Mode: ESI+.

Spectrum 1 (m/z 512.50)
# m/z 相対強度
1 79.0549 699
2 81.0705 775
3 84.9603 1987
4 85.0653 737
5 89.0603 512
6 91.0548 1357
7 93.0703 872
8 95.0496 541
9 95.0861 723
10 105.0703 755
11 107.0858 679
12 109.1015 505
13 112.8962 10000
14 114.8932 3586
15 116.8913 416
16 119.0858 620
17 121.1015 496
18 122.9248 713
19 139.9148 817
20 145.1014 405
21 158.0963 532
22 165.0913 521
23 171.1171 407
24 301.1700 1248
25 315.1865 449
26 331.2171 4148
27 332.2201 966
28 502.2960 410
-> Likely inorganic or metal-containing ion. This scan alone may not settle the call. RT = 479 s

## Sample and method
Species named by the depositors: Water
Sample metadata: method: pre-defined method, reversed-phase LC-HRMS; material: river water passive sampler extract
Tags: Network
